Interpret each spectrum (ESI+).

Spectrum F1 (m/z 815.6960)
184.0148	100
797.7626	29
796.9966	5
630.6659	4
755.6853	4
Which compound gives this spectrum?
A weak lead: SM 42:1;O2, C47H95N2O6P, [M+H]+. (p = 0.62). Elutes at 5000 s.
Peak assignments: 184.0148: C7H7NO3P+

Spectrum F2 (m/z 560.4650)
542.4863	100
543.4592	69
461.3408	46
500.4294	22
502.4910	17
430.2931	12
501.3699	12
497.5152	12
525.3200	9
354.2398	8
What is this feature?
Best ion formula, uncertain: C35H62NO4+. This scan alone may not settle the call. Some main peaks are unassigned, so the spectrum may be mixed. Elutes at 5005 s.

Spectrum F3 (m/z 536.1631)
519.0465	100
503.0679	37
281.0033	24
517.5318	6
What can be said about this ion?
Likely siloxane background ion. This scan alone may not settle the call. (p = 0.93). Elutes at 5013 s.

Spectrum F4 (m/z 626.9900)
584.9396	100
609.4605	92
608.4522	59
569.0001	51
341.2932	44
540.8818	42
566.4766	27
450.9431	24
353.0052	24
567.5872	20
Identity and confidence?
Likely inorganic or metal-containing ion. This scan alone may not settle the call. (p = 0.78). Elutes at 5017 s.

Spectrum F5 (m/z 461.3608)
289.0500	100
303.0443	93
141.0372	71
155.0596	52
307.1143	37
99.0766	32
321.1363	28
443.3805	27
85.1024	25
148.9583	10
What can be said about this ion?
Composition C29H49O4+; not identified further. This scan alone may not settle the call. Some main peaks are unassigned, so the spectrum may be mixed. Elutes at 5021 s.

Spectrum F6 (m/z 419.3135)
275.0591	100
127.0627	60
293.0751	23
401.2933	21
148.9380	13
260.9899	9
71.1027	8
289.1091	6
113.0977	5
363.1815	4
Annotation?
Composition C26H43O4+; not identified further. This scan alone may not settle the call. Some main peaks are unassigned, so the spectrum may be mixed. Elutes at 5035 s.

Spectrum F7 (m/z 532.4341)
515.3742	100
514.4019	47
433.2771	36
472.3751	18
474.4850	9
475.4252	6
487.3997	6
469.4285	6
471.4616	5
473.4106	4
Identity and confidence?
Best ion formula, uncertain: C33H58NO4+. This scan alone may not settle the call. Elutes at 5039 s.

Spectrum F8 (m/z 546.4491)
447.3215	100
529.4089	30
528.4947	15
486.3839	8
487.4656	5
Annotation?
Best ion formula, uncertain: C34H60NO4+. This scan alone may not settle the call. Some main peaks are unassigned, so the spectrum may be mixed. Elutes at 5059 s.

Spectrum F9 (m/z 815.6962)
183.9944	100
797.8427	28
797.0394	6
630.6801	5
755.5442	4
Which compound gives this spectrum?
Best ion formula, uncertain: C47H96N2O6P+. Elutes at 5062 s.

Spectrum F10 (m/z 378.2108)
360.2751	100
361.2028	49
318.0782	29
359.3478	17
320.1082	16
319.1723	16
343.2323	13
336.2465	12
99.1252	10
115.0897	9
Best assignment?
No confident match or formula. Elutes at 5063 s.

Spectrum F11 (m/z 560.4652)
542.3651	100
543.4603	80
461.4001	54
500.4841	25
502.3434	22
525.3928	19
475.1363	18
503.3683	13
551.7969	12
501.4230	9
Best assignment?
Best ion formula, uncertain: C35H62NO4+. This scan alone may not settle the call. Elutes at 5068 s.

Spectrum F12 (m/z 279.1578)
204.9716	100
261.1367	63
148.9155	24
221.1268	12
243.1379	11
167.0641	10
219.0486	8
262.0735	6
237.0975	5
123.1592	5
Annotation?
Best ion formula, uncertain: C16H23O4+. Some main peaks are unassigned, so the spectrum may be mixed. Elutes at 5079 s.

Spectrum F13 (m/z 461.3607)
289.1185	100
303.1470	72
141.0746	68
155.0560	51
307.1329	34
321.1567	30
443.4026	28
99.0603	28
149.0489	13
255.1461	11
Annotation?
Composition C29H49O4+; not identified further. This scan alone may not settle the call. Some main peaks are unassigned, so the spectrum may be mixed. Elutes at 5083 s.

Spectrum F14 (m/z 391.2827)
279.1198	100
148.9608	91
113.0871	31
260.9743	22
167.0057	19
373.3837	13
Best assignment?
Best ion formula, uncertain: C24H39O4+. This scan alone may not settle the call. Some main peaks are unassigned, so the spectrum may be mixed. Elutes at 5083 s.

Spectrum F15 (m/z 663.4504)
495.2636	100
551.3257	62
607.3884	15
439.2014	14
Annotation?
[M+H]+ of C42H63O4P, probably Tris(2,4-di-tert-butylphenyl)phosphate, CC(C)(C)c1ccc(OP(=O)(Oc2ccc(C(C)(C)C)cc2C(C)(C)C)Oc2ccc(C(C)(C)C)cc2C(C)(C)C)c(C(C)(C)C)c1. Likely class: Organic phosphoric acids and derivatives. (p = 0.80). Elutes at 5089 s.
Ranked candidates for C42H63O4P [M+H]+: Tris(2,4-di-tert-butylphenyl)phosphate, CC(C)(C)c1ccc(OP(=O)(Oc2ccc(C(C)(C)C)cc2C(C)(C)C)Oc2ccc(C(C)(C)C)cc2C(C)(C)C)c(C(C)(C)C)c1 80%; tris(3,5-ditert-butylphenyl) phosphate, CC(C)(C)c1cc(OP(=O)(Oc2cc(C(C)(C)C)cc(C(C)(C)C)c2)Oc2cc(C(C)(C)C)cc(C(C)(C)C)c2)cc(C(C)(C)C)c1 4%; not listed 16%
Peak assignments: 439.2014: C26H32O4P+; 495.2636: C30H40O4P+ (loss of C12H24); 551.3257: C34H48O4P+ (loss of C8H16); 607.3884: C38H56O4P+ (loss of C4H8)

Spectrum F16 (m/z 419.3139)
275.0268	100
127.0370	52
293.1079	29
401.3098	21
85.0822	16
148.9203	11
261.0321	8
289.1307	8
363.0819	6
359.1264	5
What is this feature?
Best ion formula, uncertain: C26H43O4+. Some main peaks are unassigned, so the spectrum may be mixed. Elutes at 5097 s.

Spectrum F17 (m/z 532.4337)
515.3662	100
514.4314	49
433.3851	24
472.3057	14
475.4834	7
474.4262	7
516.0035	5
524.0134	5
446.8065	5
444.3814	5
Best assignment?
Best ion formula, uncertain: C33H58NO4+. Some main peaks are unassigned, so the spectrum may be mixed. Elutes at 5109 s.

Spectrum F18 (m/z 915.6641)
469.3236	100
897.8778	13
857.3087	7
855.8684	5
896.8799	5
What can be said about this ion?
Best ion formula, uncertain: C56H92NaO8+. This scan alone may not settle the call. Some main peaks are unassigned, so the spectrum may be mixed. Elutes at 5117 s.

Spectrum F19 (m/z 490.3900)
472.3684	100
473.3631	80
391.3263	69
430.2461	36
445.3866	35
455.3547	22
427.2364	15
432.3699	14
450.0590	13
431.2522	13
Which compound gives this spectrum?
Neutral losses: NH3 to 473.3631, H2O + NH3 to 455.3547. Elutes at 5119 s.

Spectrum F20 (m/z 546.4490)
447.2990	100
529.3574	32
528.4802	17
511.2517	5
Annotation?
Best ion formula, uncertain: C34H60NO4+. This scan alone may not settle the call. Some main peaks are unassigned, so the spectrum may be mixed. Elutes at 5122 s.

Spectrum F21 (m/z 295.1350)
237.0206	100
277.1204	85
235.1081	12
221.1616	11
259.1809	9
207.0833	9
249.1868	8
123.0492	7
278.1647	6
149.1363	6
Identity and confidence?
Likely siloxane background ion. This scan alone may not settle the call. (p = 0.93). Elutes at 5122 s.

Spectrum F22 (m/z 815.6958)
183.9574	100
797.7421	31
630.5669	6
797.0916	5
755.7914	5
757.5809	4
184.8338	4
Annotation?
Best ion formula, uncertain: C47H96N2O6P+. Elutes at 5124 s.

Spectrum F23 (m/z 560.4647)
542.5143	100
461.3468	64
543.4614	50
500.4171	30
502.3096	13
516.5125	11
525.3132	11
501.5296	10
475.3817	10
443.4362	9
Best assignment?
Best ion formula, uncertain: C35H62NO4+. This scan alone may not settle the call. Elutes at 5130 s.

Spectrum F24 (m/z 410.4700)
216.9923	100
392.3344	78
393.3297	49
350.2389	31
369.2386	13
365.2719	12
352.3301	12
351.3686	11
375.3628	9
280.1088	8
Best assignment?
Best ion formula, uncertain: C28H60N+. Some main peaks are unassigned, so the spectrum may be mixed. Elutes at 5137 s.

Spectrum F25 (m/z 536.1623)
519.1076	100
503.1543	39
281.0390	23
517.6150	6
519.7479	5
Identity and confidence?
Likely siloxane background ion. This scan alone may not settle the call. (p = 0.93). Elutes at 5139 s.

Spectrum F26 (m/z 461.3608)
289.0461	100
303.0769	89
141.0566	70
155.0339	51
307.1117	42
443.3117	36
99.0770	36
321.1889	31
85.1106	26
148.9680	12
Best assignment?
Composition C29H49O4+; not identified further. This scan alone may not settle the call. Some main peaks are unassigned, so the spectrum may be mixed. Elutes at 5145 s.

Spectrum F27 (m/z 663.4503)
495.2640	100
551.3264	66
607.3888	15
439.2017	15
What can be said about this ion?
[M+H]+ of C42H63O4P, probably Tris(2,4-di-tert-butylphenyl)phosphate, CC(C)(C)c1ccc(OP(=O)(Oc2ccc(C(C)(C)C)cc2C(C)(C)C)Oc2ccc(C(C)(C)C)cc2C(C)(C)C)c(C(C)(C)C)c1. (p = 0.80). Elutes at 5149 s.
Ranked candidates for C42H63O4P [M+H]+: Tris(2,4-di-tert-butylphenyl)phosphate, CC(C)(C)c1ccc(OP(=O)(Oc2ccc(C(C)(C)C)cc2C(C)(C)C)Oc2ccc(C(C)(C)C)cc2C(C)(C)C)c(C(C)(C)C)c1 80%; tris(3,5-ditert-butylphenyl) phosphate, CC(C)(C)c1cc(OP(=O)(Oc2cc(C(C)(C)C)cc(C(C)(C)C)c2)Oc2cc(C(C)(C)C)cc(C(C)(C)C)c2)cc(C(C)(C)C)c1 4%; not listed 16%
Peak assignments: 439.2017: C26H32O4P+; 495.2640: C30H40O4P+ (loss of C12H24); 551.3264: C34H48O4P+ (loss of C8H16); 607.3888: C38H56O4P+ (loss of C4H8)

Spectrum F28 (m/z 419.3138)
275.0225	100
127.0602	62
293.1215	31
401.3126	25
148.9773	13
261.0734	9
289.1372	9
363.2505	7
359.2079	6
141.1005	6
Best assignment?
Best ion formula, uncertain: C26H43O4+. This scan alone may not settle the call. Some main peaks are unassigned, so the spectrum may be mixed. Elutes at 5159 s.

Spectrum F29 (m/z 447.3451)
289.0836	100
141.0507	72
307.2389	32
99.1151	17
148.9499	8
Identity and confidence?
Best ion formula, uncertain: C28H47O4+. This scan alone may not settle the call. Some main peaks are unassigned, so the spectrum may be mixed. Elutes at 5183 s.

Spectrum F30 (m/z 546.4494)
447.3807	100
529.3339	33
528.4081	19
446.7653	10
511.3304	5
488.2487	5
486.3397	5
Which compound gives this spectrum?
Best ion formula, uncertain: C34H60NO4+. This scan alone may not settle the call. (p = 0.79). Elutes at 5183 s.
Peak assignments: 447.3807: C29H51O3+ (loss of C5H9NO)

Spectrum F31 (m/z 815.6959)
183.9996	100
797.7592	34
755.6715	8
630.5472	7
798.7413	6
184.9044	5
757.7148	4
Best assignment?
Best ion formula, uncertain: C47H96N2O6P+. This scan alone may not settle the call. (p = 0.70). Elutes at 5186 s.
Peak assignments: 183.9996: C3H7NO6P+

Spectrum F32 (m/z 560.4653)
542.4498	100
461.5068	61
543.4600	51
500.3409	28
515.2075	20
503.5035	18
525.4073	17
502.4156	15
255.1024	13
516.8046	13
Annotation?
Best ion formula, uncertain: C35H62NO4+. Elutes at 5192 s.

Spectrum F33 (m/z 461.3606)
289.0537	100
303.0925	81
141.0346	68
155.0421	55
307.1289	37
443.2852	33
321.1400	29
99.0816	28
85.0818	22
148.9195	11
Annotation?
Composition C29H49O4+; not identified further. This scan alone may not settle the call. Some main peaks are unassigned, so the spectrum may be mixed. Elutes at 5207 s.

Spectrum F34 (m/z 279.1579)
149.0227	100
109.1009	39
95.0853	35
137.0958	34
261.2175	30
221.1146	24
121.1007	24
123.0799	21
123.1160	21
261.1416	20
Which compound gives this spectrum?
Likely formula C16H22O4 ([M+H]+, ion C16H23O4+). (p = 0.74). Elutes at 5209 s.
Peak assignments: 95.0853: C7H11+ (loss of C9H12O4); 109.1009: C8H13+ (loss of C8H10O4); 121.1007: C9H13+ (loss of C7H10O4); 123.0799: C8H11O+ (loss of C8H12O3); 123.1160: C9H15+ (loss of C7H8O4); 137.0958: C9H13O+ (loss of C7H10O3); 149.0227: C8H5O3+ (loss of C8H18O)

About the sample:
Source: Mus musculus
Mass spectrometer: LTQ Orbitrap Velos
Study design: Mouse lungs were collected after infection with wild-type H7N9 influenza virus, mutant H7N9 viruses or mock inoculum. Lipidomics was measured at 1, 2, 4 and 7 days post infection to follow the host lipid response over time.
This injection: material: lung; time: 2 days; method: lipidomics LC-MS/MS positive mode, LTQ Orbitrap Velos
Data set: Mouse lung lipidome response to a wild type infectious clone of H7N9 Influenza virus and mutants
Tags: omics, lipidomics, H7N9
